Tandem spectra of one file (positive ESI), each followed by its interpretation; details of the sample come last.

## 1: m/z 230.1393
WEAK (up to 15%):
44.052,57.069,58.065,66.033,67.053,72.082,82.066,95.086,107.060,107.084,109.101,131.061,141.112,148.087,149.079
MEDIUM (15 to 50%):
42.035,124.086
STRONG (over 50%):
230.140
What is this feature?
Tentative composition C12H16N5+. Eluted at 105.1 min.
Peaks: 230.140 C12H16N5+ (precursor); 148.087 C8H10N3+ (C4H6N2 lost); 131.061 C8H7N2+ (C4H9N3 lost); 124.086 C6H10N3+; 109.101 C8H13+; 107.060 C6H7N2+; 95.086 C7H11+; 67.053 C5H7+; 66.033 C4H4N+; 58.065 C3H8N+; 57.069 C4H9+

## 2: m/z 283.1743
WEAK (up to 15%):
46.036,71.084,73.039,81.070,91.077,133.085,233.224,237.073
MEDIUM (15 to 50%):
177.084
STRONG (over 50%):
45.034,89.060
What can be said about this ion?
[M+H]+ of C12H26O7; best candidate, uncertain: Hexaethylene glycol, OCCOCCOCCOCCOCCOCCO. Likely class: Organooxygen compounds. A better scan would help confirm this. Eluted at 105.6 min.
Ranked candidates for C12H26O7 [M+H]+: Hexaethylene glycol, OCCOCCOCCOCCOCCOCCO, p=69%; none of these, p=31%
Peaks: 89.060 C4H9O2+; 81.070 C6H9+; 45.034 C2H5O+

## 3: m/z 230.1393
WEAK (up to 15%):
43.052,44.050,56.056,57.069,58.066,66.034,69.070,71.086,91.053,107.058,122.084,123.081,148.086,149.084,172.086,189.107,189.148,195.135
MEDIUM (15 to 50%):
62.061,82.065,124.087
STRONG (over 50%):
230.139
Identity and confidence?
Tentative composition C12H16N5+. Eluted at 106.2 min.
Peaks: 230.139 C12H16N5+ (precursor); 172.086 C10H10N3+ (C2H6N2 lost); 148.086 C8H10N3+ (C4H6N2 lost); 124.087 C6H10N3+; 122.084 C7H10N2+•; 91.053 C7H7+; 82.065 C5H8N+; 71.086 C5H11+; 69.070 C5H9+; 66.034 C4H4N+; 57.069 C4H9+; 44.050 C2H6N+

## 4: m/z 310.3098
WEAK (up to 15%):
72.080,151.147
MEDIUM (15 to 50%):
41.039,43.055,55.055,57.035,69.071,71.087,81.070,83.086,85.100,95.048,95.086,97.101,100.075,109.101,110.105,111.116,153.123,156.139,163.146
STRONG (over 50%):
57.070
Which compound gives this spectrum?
Likely the lipid FA 20:1 amide (C20H39NO, [M+H]+). Eluted at 106.3 min.
Peaks: 151.147 C11H19+; 109.101 C8H13+; 100.075 C5H10NO+; 97.101 C7H13+; 95.086 C7H11+; 95.048 C6H7O+; 83.086 C6H11+; 81.070 C6H9+; 72.080 C4H10N+; 57.070 C4H9+; 55.055 C4H7+; 43.055 C3H7+; 41.039 C3H5+

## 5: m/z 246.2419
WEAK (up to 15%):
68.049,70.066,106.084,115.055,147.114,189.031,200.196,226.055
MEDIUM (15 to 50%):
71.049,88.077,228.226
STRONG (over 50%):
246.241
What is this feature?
Tentatively Myristic acid, CCCCCCCCCCCCCC(=O)O or a related isomer (C14H28O2, [M+NH4]+). Eluted at 106.4 min.

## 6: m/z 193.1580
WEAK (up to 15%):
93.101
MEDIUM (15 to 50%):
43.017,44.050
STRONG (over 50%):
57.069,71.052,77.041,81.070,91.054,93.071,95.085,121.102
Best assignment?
C13H21O+; most likely C13H20O as [M+H]+. No structure assigned. Eluted at 106.5 min.
Peaks: 121.102 C9H13+ (C4H8O lost); 95.085 C7H11+ (C6H10O lost); 91.054 C7H7+; 81.070 C6H9+; 57.069 C4H9+; 43.017 C2H3O+

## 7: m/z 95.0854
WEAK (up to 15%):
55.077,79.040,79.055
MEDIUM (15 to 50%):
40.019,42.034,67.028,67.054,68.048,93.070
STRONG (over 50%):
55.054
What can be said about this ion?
The ion is C7H11+. A better scan would help confirm this. Eluted at 106.6 min.
Peaks: 67.054 C5H7+ (C2H4 lost); 55.054 C4H7+ (C3H4 lost)

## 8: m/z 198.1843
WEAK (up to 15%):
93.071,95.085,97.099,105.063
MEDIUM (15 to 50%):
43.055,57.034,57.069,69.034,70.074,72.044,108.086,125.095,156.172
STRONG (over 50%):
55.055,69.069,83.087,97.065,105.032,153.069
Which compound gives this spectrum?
C12H24NO+; most likely C12H23NO as [M+H]+. No structure assigned. Eluted at 106.8 min.
Ranked candidates for C12H23NO [M+H]+: Azacyclotridecan-2-one, O=C1CCCCCCCCCCCN1, p=29%; none of these, p=71%
Peaks: 125.095 C8H13O+ (C4H11N lost); 97.065 C6H9O+; 95.085 C7H11+; 72.044 C3H6NO+; 69.069 C5H9+; 69.034 C4H5O+; 57.069 C4H9+; 57.034 C3H5O+; 55.055 C4H7+; 43.055 C3H7+

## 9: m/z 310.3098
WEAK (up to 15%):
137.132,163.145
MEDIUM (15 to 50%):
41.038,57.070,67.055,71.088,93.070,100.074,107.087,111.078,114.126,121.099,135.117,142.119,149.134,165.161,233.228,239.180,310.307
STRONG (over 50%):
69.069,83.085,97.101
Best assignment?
The ion is C20H40NO+. Eluted at 106.8 min.

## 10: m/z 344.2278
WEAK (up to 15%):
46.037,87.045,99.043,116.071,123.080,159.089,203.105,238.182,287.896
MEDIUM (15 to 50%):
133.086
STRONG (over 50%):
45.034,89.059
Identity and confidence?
[M+NH4]+ of C14H30O8; best candidate, uncertain: heptaethylene glycol, OCCOCCOCCOCCOCCOCCOCCO. Likely class: Organooxygen compounds. Eluted at 106.9 min.
Ranked candidates for C14H30O8 [M+NH4]+: heptaethylene glycol, OCCOCCOCCOCCOCCOCCOCCO, p=51%; none of these, p=49%
Peaks: 133.086 C6H13O3+; 123.080 C8H11O+; 89.059 C4H9O2+; 87.045 C4H7O2+; 45.034 C2H5O+

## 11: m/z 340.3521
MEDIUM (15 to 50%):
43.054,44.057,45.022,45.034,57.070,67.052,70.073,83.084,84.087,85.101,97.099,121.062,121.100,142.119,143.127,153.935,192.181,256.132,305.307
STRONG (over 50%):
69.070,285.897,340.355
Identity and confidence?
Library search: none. Formula: undetermined. Fragments with one fitting formula: 85.101 C6H13+, 69.070 C5H9+, 57.070 C4H9+, 45.034 C2H5O+, 43.054 C3H7+. Eluted at 107.0 min.

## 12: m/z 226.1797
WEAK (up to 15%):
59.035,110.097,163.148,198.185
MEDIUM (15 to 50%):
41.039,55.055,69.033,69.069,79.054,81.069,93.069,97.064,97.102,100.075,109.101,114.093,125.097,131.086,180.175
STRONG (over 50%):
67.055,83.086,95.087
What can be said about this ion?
The ion is C13H24NO2+. A better scan would help confirm this. Eluted at 107.4 min.
Peaks: 198.185 C12H24NO+ (CO lost); 180.175 C12H22N+ (CH2O2 lost); 163.148 C12H19+ (CH5NO2 lost); 131.086 C10H11+ (C3H13NO2 lost); 125.097 C8H13O+; 110.097 C7H12N+; 109.101 C8H13+; 100.075 C5H10NO+; 97.102 C7H13+; 83.086 C6H11+; 81.069 C6H9+; 79.054 C6H7+; 69.069 C5H9+; 69.033 C4H5O+; 67.055 C5H7+; 55.055 C4H7+; 41.039 C3H5+

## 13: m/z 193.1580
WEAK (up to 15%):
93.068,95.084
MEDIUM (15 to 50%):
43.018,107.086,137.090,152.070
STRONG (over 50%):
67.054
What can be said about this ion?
Tentative composition C13H21O+. Eluted at 107.5 min.
Ranked candidates for C13H20O [M+H]+: 2-ethyl-3-propylbicyclo[2.2.1]hept-5-ene-2-carbaldehyde, CCCC1C2C=CC(C2)C1(C=O)CC, p=9%; 4-tetracyclo[6.2.1.13,6.02,7]dodecanylmethanol, OCC1CC2CC1C1C3CCC(C3)C21, p=4%; C=CC1CCC2CC(C=O)CCC2C1, p=4%; none of these, p=83%
Peaks: 107.086 C8H11+ (C5H10O lost); 67.054 C5H7+; 43.018 C2H3O+

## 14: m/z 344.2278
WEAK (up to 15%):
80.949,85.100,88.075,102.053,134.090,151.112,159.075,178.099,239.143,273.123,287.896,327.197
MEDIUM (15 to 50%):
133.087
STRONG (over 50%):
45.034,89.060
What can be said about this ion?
[M+NH4]+ of C14H30O8; probably heptaethylene glycol, OCCOCCOCCOCCOCCOCCOCCO or a near isomer. Likely class: Organooxygen compounds. Eluted at 107.5 min.
Ranked candidates for C14H30O8 [M+NH4]+: heptaethylene glycol, OCCOCCOCCOCCOCCOCCOCCO, p=50%; none of these, p=50%
Peaks: 151.112 C10H15O+; 133.087 C6H13O3+; 89.060 C4H9O2+; 85.100 C6H13+; 45.034 C2H5O+

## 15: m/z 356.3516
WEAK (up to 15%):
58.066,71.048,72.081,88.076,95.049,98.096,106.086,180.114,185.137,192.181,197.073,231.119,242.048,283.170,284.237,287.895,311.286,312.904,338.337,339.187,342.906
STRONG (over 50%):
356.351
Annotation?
C22H46NO2+; most likely C22H45NO2 as [M+H]+. No structure assigned. Eluted at 107.6 min.

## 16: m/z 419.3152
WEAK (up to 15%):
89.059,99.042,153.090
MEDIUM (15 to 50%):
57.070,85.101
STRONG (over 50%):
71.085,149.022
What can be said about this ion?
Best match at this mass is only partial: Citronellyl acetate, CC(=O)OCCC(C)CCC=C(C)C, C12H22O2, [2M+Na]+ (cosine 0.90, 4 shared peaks). Tentative formulas, best first: C26H43O4+ 0.85. The first would be C26H42O4 as [M+H]+. Under C26H43O4+: fragment formulas: 153.090 C9H13O2+, 149.022 C8H5O3+, 85.101 C6H13+, 71.085 C5H11+, 57.070 C4H9+. Eluted at 107.7 min.

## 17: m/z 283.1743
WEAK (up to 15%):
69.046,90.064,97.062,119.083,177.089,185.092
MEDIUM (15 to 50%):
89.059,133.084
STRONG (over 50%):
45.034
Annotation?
Tentative composition C12H27O7+. Another ion of the same compound would help confirm this. Eluted at 107.9 min.
Peaks: 89.059 C4H9O2+; 45.034 C2H5O+

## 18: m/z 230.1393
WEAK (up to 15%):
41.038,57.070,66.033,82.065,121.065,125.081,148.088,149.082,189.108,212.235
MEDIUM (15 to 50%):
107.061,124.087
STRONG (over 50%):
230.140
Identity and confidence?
The ion is C12H16N5+. Likely class: Diazines. A better scan would help confirm this. Eluted at 108.4 min.
Peaks: 230.140 C12H16N5+ (precursor); 149.082 C7H9N4+ (C5H7N lost); 124.087 C6H10N3+; 82.065 C5H8N+; 66.033 C4H4N+; 57.070 C4H9+

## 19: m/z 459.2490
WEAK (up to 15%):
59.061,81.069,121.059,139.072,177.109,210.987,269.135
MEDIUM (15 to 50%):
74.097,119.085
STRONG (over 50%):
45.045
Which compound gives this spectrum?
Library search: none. Formula: undetermined. Fragments with one fitting formula: 119.085 C9H11+, 81.069 C6H9+, 74.097 C4H12N+. Eluted at 108.5 min.

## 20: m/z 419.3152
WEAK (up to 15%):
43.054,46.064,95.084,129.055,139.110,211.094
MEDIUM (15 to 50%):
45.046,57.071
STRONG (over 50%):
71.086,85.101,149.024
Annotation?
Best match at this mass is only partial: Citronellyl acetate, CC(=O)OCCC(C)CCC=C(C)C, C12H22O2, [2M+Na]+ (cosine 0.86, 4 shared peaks). Tentative formulas, best first: C26H43O4+ 0.79. The first would be C26H42O4 as [M+H]+. Under C26H43O4+: fragment formulas: 149.024 C8H5O3+, 129.055 C6H9O3+, 85.101 C6H13+, 71.086 C5H11+, 43.054 C3H7+. Eluted at 108.9 min.

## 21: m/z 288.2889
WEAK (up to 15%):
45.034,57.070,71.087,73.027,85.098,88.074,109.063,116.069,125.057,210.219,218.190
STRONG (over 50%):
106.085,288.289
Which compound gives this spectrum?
Tentative composition C17H38NO2+. Eluted at 109.2 min.

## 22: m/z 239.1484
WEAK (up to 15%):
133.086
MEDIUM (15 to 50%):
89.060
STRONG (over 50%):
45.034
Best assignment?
[M+H]+ of C10H22O6; probably pentaethylene glycol, OCCOCCOCCOCCOCCO or a near isomer. Likely class: Organooxygen compounds. Eluted at 109.2 min.
Ranked candidates for C10H22O6 [M+H]+: pentaethylene glycol, OCCOCCOCCOCCOCCO, p=33%; none of these, p=67%
Peaks: 133.086 C6H13O3+; 89.060 C4H9O2+; 45.034 C2H5O+

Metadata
Species: Homo sapiens
Mass spectrometer: 6545 Q-TOF LC/MS
Dose: 5 uL injection
Project: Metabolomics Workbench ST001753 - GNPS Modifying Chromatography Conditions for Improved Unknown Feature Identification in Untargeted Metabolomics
